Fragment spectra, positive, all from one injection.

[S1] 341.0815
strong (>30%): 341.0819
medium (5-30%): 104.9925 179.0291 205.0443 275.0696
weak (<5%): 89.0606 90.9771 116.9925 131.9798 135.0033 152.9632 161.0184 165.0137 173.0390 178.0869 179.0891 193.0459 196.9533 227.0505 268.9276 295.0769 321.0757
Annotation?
Mass differences fit CH2O2 to 295.0769, C6H10O5 to 179.0291. Eluted at 61 s.

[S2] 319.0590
strong (>30%): 128.0165 [C5H6NOS+] 154.0319 [C7H8NOS+] 170.0269 [C7H8NO2S+] 203.0484 [C7H11N2O3S+] 231.0430 [C8H11N2O4S+ loss of C3H4O3] 255.0431 [C10H11N2O4S+ loss of CH2O2 + H2O] 273.0536 [C10H13N2O5S+ loss of CH2O2] 319.0586 [C11H15N2O7S+ (precursor)]
medium (5-30%): 76.0223 [C2H6NS+] 76.0403 [C2H6NO2+] 113.0239 [C5H5O3+] 116.0169 [C4H6NOS+] 126.0380 [C6H8NS+] 152.0171 [C7H6NOS+] 162.0225 [C5H8NO3S+] 182.0276 [C8H8NO2S+] 185.0378 [C7H9N2O2S+] 189.0333 [C6H9N2O3S+] 198.0215 [C8H8NO3S+] 216.0331 [C8H10NO4S+] 227.0486 [C9H11N2O3S+ loss of C2H4O4] 245.0594 [C9H13N2O4S+ loss of C2H2O3]
Annotation?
Likely formula C11H14N2O7S ([M+H]+, ion C11H15N2O7S+). Likely class: Carboxylic acids and derivatives. Confidence 0.76. Eluted at 116 s.

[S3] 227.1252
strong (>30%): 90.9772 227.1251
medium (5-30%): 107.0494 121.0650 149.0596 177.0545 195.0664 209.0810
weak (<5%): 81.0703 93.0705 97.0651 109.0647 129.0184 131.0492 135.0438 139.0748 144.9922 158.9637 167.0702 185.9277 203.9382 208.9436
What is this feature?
Unknown. Eluted at 138 s.

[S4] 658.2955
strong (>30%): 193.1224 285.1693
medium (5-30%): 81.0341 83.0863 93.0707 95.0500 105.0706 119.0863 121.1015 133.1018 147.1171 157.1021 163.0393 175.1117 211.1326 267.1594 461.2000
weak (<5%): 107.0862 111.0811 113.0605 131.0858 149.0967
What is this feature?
Fragments with one fitting formula: 147.1171 C11H15+, 133.1018 C10H13+, 121.1015 C9H13+, 81.0341 C5H5O+. Eluted at 190 s.

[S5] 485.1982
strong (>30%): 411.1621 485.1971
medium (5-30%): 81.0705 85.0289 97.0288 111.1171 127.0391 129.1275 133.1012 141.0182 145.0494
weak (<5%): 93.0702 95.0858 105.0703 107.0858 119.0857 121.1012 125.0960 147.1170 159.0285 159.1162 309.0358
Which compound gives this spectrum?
Candidate ion formulas, none certain: C21H34NaO11+ 0.12. Fragments with one fitting formula: 147.1170 C11H15+, 133.1012 C10H13+, 129.1275 C8H17O+, 127.0391 C6H7O3+, 125.0960 C8H13O+, 121.1012 C9H13+, 119.0857 C9H11+, 111.1171 C8H15+, 107.0858 C8H11+, 105.0703 C8H9+, 97.0288 C5H5O2+, 95.0858 C7H11+, 93.0702 C7H9+, 85.0289 C4H5O2+, 81.0705 C6H9+. Eluted at 207 s.

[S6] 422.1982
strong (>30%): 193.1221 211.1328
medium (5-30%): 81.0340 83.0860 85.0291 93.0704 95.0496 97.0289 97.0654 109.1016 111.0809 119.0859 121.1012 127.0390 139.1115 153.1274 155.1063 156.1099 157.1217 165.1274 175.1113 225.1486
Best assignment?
Fragments with one fitting formula: 165.1274 C11H17O+, 153.1274 C10H17O+, 139.1115 C9H15O+, 127.0390 C6H7O3+, 121.1012 C9H13+, 119.0859 C9H11+, 111.0809 C7H11O+, 109.1016 C8H13+, 97.0654 C6H9O+, 97.0289 C5H5O2+, 95.0496 C6H7O+, 93.0704 C7H9+, 83.0860 C6H11+, 81.0340 C5H5O+. Eluted at 212 s.

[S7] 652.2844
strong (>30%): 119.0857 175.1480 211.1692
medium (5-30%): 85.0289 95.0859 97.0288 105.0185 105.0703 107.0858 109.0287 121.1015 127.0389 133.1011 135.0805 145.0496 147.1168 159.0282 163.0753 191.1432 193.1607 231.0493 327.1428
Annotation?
Fragments with one fitting formula: 147.1168 C11H15+, 145.0496 C6H9O4+, 135.0805 C9H11O+, 133.1011 C10H13+, 127.0389 C6H7O3+, 121.1015 C9H13+, 119.0857 C9H11+, 109.0287 C6H5O2+, 107.0858 C8H11+, 105.0703 C8H9+, 105.0185 C3H5O4+, 97.0288 C5H5O2+, 95.0859 C7H11+, 85.0289 C4H5O2+. Eluted at 230 s.

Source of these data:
Organism: Stachytarpheta cayennensis
Acquired on: Q Exactive
Material: plant
Latitude and longitude as deposited: 21.62 N, 158.02 W
Method: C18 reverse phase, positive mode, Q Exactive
Extract: methanol-water (4:1)
Project: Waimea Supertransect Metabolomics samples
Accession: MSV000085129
